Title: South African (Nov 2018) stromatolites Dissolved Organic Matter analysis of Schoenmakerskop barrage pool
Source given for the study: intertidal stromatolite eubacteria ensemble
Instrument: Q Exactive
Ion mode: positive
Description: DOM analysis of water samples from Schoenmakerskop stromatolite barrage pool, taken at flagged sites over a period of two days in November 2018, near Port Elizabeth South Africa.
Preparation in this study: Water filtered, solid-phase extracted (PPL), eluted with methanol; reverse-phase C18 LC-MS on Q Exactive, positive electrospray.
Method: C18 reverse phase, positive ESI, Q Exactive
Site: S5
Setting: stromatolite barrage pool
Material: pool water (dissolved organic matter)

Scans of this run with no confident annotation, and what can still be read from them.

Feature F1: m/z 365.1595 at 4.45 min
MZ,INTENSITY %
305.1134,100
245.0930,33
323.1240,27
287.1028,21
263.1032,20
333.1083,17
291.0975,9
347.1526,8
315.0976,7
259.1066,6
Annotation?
Composition C19H25O7+; not identified further. This scan alone may not settle the call. Much of the strong signal is not assigned to this ion.

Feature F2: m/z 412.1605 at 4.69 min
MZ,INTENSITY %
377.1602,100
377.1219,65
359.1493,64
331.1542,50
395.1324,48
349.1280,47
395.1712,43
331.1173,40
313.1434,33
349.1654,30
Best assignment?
Not annotated.

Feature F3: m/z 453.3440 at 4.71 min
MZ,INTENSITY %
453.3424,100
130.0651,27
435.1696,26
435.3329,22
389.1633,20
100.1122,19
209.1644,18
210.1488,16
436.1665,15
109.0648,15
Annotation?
Best ion formula, uncertain: C24H45N4O4+. Estimated probability 0.60.
Peak formulas, by exact mass: m/z 453.3424 precursor | m/z 435.3329 C24H43N4O3+ (loss of H2O) | m/z 210.1488 C12H20NO2+ | m/z 209.1644 C12H21N2O+ | m/z 130.0651 C9H8N+ | m/z 109.0648 C7H9O+ | m/z 100.1122 C6H14N+

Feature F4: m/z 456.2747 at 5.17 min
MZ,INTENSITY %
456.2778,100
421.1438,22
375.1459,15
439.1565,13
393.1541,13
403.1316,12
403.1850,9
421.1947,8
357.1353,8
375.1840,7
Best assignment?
Unassigned.

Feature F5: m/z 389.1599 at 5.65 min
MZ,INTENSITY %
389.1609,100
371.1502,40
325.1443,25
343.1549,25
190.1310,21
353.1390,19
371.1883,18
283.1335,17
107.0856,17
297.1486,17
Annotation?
Composition C21H25O7+; not identified further. Estimated probability 0.98.
Peak formulas, by exact mass: m/z 389.1609 precursor | m/z 353.1390 C21H21O5+ (loss of 2 H2O) | m/z 343.1549 C20H23O5+ (loss of CH2O2) | m/z 325.1443 C20H21O4+ (loss of CH2O2 + H2O) | m/z 297.1486 C19H21O3+ (loss of C2H4O4) | m/z 283.1335 C18H19O3+ (loss of C3H6O4) | m/z 107.0856 C8H11+

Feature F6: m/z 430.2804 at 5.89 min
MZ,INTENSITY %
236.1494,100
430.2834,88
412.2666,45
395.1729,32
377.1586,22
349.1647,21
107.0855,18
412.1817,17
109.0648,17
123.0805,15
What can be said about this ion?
By mass alone: 109.0648 C7H9O+, 107.0855 C8H11+.

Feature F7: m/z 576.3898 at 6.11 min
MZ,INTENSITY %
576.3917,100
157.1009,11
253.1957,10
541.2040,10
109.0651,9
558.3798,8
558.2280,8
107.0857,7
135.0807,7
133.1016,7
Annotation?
Ion C33H54NO7+, likely [M+H]+ of C33H53NO7; structure open. Class: Steroids and steroid derivatives. Estimated probability 0.84.
Peak formulas, by exact mass: m/z 576.3917 precursor | m/z 558.3798 C33H52NO6+ (loss of H2O) | m/z 253.1957 C19H25+ | m/z 157.1009 C12H13+ | m/z 109.0651 C7H9O+ | m/z 107.0857 C8H11+

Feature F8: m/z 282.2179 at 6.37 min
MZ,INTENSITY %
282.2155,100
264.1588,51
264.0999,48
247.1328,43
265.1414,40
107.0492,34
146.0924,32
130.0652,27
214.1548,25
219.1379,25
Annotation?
Losses from the precursor: C5H8 to 214.1548. By mass alone: 146.0924 C5H12N3O2+, 107.0492 C7H7O+.
